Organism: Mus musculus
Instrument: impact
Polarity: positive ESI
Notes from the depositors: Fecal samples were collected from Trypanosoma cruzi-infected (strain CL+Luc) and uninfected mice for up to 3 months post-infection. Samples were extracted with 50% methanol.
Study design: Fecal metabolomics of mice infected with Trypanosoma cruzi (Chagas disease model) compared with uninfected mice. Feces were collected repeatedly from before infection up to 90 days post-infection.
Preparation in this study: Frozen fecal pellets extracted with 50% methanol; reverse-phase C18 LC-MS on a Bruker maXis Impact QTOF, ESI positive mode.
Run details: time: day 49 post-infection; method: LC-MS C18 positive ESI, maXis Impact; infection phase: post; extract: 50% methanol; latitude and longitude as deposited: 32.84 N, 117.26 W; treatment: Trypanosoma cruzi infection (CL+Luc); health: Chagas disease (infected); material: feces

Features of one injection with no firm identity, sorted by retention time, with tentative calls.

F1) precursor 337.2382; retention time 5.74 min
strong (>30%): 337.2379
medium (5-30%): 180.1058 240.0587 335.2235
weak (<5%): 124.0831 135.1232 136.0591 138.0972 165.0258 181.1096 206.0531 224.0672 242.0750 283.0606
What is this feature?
Ion formula probably C20H33O4+. A better scan would help confirm this.

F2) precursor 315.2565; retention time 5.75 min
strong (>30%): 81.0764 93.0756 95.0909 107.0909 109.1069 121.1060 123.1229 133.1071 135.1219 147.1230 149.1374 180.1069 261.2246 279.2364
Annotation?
Composition C18H35O4+; not identified further. Another ion of the same compound would help confirm this. Much of the strong signal is not assigned to this ion.

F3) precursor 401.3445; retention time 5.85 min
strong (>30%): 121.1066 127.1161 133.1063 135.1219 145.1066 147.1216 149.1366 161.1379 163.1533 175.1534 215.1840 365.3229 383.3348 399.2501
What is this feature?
Composition C27H45O2+; not identified further. Much of the strong signal is not assigned to this ion.

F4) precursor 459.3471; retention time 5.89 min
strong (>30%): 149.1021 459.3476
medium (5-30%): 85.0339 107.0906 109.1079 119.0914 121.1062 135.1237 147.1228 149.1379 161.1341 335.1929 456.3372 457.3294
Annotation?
Ion formula probably C29H47O4+. A better scan would help confirm this.

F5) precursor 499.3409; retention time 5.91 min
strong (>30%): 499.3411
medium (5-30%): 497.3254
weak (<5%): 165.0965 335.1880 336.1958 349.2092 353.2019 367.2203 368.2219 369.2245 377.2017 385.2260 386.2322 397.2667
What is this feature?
Ion formula probably C29H48NaO5+. A better scan would help confirm this.

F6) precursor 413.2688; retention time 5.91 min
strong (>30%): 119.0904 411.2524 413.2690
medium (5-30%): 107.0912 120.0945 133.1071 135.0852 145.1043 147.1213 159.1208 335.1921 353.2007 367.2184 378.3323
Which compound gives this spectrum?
C24H38NaO4+; most likely C24H38O4 as [M+Na]+. No structure assigned. Much of the strong signal is not assigned to this ion.

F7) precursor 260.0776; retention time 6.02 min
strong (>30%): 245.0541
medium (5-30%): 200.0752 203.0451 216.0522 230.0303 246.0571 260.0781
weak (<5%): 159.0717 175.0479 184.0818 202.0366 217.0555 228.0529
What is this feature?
Ranked ion formulas (unconfirmed): C10H14NO7+ (61% of fragment height); C11H18NO2S2+ (73% of fragment height). The first would be C10H13NO7 as [M+H]+. Under C10H14NO7+: fragment formulas: 230.0303 C8H8NO7+, 228.0529 C9H10NO6+, 216.0522 C8H10NO6+. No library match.

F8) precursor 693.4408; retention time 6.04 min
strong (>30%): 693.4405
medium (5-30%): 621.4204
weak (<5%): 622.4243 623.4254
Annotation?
C33H66NaO13+; most likely C33H66O13 as [M+Na]+. No structure assigned. Another ion of the same compound would help confirm this.

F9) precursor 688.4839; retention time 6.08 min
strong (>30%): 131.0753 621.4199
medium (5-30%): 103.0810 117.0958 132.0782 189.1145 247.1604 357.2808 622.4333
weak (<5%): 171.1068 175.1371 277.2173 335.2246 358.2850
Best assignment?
Composition C33H70NO13+; not identified further. A better scan would help confirm this.

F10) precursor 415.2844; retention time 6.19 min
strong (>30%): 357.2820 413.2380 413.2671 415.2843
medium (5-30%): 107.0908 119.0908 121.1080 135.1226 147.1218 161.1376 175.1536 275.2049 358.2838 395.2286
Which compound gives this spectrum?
Ion formula probably C24H40NaO4+. A better scan would help confirm this.

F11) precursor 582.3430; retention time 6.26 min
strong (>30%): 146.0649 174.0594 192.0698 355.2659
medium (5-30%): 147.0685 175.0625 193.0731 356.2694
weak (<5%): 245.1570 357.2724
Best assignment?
Composition C34H48NO7+; not identified further. A better scan would help confirm this.

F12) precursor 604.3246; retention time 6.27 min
strong (>30%): 214.0514 [C12H8NO3+] 413.2683 604.3254 [C34H47NNaO7+ precursor]
medium (5-30%): 215.0545 414.2706
weak (<5%): 192.0673 [C10H10NO3+] 355.2657 357.2801 431.2753
Identity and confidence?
Ion formula probably C34H47NNaO7+.
Ranked candidates for C34H47NO7 [M+Na]+: CC(CCC(=O)O)C1CCC2C3C(O)CC4CC(OC(=O)CC5C(=O)Nc6ccccc65)CCC4(C)C3CC(O)C12C (in silico): 23%; other: 77%

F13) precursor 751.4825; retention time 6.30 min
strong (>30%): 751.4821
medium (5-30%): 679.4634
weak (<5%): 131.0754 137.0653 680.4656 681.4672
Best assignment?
Ion formula probably C36H72NaO14+. Another ion of the same compound would help confirm this.

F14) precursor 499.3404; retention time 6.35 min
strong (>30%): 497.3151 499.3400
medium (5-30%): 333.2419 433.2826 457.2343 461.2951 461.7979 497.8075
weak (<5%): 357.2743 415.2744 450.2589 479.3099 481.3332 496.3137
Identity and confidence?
Ion formula probably C29H48NaO5+. The call may need more than this one scan.

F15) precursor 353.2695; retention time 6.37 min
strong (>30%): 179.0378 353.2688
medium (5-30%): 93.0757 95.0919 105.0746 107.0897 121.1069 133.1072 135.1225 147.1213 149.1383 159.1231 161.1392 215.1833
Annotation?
Ion formula probably C21H37O4+. A better scan would help confirm this. Much of the strong signal is not assigned to this ion.
